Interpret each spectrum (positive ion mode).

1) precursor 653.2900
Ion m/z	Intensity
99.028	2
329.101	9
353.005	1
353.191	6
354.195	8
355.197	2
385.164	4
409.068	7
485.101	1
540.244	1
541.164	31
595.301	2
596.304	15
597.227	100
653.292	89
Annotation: Neutral losses: C4H8 to 597.227. Formula candidates: C29H49O14S+ 0.10. It comes off at 41.9 min.

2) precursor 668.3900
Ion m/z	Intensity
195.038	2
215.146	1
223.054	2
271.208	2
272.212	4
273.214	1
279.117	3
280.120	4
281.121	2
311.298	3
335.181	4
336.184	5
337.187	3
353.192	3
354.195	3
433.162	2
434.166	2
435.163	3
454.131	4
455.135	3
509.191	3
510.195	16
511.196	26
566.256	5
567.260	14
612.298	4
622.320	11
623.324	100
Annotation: Formula candidates: C31H58NO14+ 0.28. It comes off at 42.2 min.

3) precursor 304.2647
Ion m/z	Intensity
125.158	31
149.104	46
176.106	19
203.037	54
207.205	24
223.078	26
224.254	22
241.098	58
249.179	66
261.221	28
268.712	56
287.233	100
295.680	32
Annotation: The ion is C18H35NNaO+. This ion alone may not settle the call. It comes off at 42.4 min.

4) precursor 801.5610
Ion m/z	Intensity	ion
203.065	7
219.115	100	C12H15N2O2+
311.342	1
504.129	2
559.606	1
560.339	3
616.243	2
672.290	2
727.782	3
728.536	7
782.673	2
783.897	11
784.602	24
Annotation: Ion formula probably C48H73N4O6+. This ion alone may not settle the call. Estimated probability 0.61. It comes off at 42.6 min.

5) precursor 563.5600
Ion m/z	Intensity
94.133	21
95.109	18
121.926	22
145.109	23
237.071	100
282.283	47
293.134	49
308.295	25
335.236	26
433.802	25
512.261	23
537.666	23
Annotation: Ion formula probably C36H71N2O2+. This ion alone may not settle the call. It comes off at 42.7 min.

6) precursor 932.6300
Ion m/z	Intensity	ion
286.921	55
312.297	65
319.208	19
328.178	25	C16H26NO6+
510.727	36
545.574	22	C38H73O+
578.030	36
604.533	83
621.419	52	C32H62O9P+
623.200	30
646.547	39
649.358	23
659.791	14
661.876	34
670.374	23
711.604	100
744.542	10
846.575	39
872.811	47
888.371	52
900.498	34
908.699	16
915.881	89
Annotation: Ion formula probably C49H91NO13P+. Estimated probability 0.51. It comes off at 42.7 min.

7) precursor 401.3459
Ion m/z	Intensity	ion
149.095	2
159.057	2
163.122	2
175.077	6	C11H11O2+
201.122	2
203.105	3
207.237	2
211.241	2
215.087	3
217.148	2
219.242	2
229.142	3
231.245	2
239.246	3
243.185	2
247.234	3
253.210	4
255.241	2
257.190	8	C18H25O+
271.186	5
275.226	3
285.226	2
303.275	2
341.274	3
355.340	3
365.315	50
383.332	100	C27H43O+
384.137	3
Annotation: Ion formula probably C27H45O2+. Estimated probability 0.59. It comes off at 42.7 min.
Possible structures for C27H44O2 [M+H]+ (probability): CC(C)CCCC(C)C1CCC2C3=C(CCC21C)C1(C)CCC(O)CC1CC3=O: 0.14; CC(C)CCCC(C)C1CCC2=C3C(=O)CC4CC(O)CCC4(C)C3CCC21C: 0.08; cholesta-5,7-dien-3beta,4beta-diol, CC(C)CCCC(C)C1CCC2C3=CC=C4C(O)C(O)CCC4(C)C3CCC21C: 0.08; CC(C)CCCC(C)C1CCC2C3=C(C(=O)CC21C)C1(C)CCC(O)CC1CC3: 0.07; Colestolone, CC(C)CCCC(C)C1CC(=O)C2=C3CCC4CC(O)CCC4(C)C3CCC21C: 0.04; something else: 0.59

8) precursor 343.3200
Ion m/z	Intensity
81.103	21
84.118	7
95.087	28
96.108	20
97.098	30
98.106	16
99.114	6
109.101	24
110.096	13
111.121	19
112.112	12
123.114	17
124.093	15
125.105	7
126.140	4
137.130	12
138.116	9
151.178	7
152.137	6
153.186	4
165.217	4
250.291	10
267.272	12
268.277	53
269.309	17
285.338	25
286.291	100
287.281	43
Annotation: By mass alone: 112.112 C7H14N+, 95.087 C7H11+. It comes off at 42.9 min.

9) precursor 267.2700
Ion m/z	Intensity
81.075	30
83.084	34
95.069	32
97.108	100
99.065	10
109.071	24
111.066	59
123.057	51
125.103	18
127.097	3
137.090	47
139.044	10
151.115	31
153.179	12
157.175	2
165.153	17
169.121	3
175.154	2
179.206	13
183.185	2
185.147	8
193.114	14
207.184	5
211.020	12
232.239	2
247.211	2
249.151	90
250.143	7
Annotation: The ion is C18H35O+. A better scan would help confirm this. Much of the strong signal is not assigned to this ion. It comes off at 43.3 min.

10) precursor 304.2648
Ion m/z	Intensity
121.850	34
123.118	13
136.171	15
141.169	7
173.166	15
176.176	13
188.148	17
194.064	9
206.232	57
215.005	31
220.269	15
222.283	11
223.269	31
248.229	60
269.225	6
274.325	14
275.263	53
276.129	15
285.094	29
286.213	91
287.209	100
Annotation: The ion is C18H35NNaO+. This ion alone may not settle the call. It comes off at 43.5 min.

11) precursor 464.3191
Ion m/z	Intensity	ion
95.087	11	C7H11+
97.102	5	C7H13+
98.985	2
109.102	9	C8H13+
111.118	5	C8H15+
123.118	6	C9H15+
125.000	1
137.134	2
151.017	3
151.149	1
163.016	1
181.028	100	C5H10O5P+
249.261	1
267.271	6	C18H35O+
447.292	60	C23H44O6P+
464.314	2	C23H47NO6P+ precursor
Annotation: Ion formula probably C23H47NO6P+. Estimated probability 0.68. It comes off at 43.5 min.

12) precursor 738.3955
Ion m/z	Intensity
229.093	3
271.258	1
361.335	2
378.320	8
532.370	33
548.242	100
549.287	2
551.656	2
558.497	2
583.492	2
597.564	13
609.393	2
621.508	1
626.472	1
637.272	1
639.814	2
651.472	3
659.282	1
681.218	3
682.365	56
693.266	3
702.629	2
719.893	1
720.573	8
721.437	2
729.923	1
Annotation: Formula candidates: C34H60NO16+ 0.17. It comes off at 43.8 min.

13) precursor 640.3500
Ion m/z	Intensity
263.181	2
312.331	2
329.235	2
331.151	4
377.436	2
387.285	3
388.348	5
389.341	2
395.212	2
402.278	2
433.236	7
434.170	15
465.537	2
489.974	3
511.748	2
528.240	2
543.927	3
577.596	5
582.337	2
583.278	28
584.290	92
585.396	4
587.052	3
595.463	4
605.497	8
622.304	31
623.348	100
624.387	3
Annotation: Neutral losses: C4H8 to 584.290. Formula candidates: C39H50N3OS2+ 0.14. It comes off at 43.9 min.

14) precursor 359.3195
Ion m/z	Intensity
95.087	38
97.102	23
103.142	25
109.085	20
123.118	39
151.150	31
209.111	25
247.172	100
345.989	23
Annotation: Ion formula probably C21H43O4+. A better scan would help confirm this. It comes off at 44.2 min.

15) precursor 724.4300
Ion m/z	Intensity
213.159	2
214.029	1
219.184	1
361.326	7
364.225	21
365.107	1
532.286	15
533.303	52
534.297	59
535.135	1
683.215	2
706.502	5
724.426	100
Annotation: Formula candidates: C38H62NO12+ 0.15. It comes off at 44.3 min.

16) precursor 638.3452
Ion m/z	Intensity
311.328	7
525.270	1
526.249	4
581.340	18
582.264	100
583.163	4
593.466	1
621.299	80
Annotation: Ion formula probably C33H54NO7P2+. This ion alone may not settle the call. Much of the strong signal is not assigned to this ion. It comes off at 44.6 min.

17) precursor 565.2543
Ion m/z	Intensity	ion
121.102	3
159.082	13	C11H11O+
175.016	4	C6H8O4P+
187.112	3
193.043	6
213.165	8	C16H21+
215.145	42	C15H19O+
223.054	69
231.080	5	C10H16O4P+
231.179	3
241.064	9	C11H14O4P+
241.198	4
243.177	7	C17H23O+
271.209	49	C19H27O+
279.117	67
282.281	8
297.129	8
299.309	5
310.313	9
321.031	4
327.342	4
335.181	26
377.095	17	C15H23O7P2+
397.065	13	C17H19O7P2+
453.128	54	C21H27O7P2+
509.190	100	C25H35O7P2+
547.589	3
565.253	82	C29H43O7P2+ precursor
Annotation: Ion formula probably C29H43O7P2+. Estimated probability 0.58. It comes off at 45.8 min.

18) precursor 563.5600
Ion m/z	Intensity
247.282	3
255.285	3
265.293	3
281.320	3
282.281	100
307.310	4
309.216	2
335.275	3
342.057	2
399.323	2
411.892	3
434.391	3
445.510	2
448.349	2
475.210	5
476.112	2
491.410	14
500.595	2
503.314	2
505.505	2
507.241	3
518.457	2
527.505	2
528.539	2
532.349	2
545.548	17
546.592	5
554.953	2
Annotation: Possibly a dimer of the ion at 282.281. Neutral losses: H2O to 545.548. Formula candidates: C36H71N2O2+ 0.27. It comes off at 47.1 min.

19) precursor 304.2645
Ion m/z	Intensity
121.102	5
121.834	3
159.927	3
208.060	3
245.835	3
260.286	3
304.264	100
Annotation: Ion formula probably C18H35NNaO+. This ion alone may not settle the call. It comes off at 47.8 min.

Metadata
Sample origin: Mus musculus
Acquired on: LTQ Orbitrap Velos
Preparation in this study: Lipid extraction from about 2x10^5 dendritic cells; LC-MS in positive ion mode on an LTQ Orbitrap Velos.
Material: dendritic cells
Treatment: West Nile virus wild type (WNV-NY)
Method: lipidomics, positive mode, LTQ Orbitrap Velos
Time: 12 h
Dataset: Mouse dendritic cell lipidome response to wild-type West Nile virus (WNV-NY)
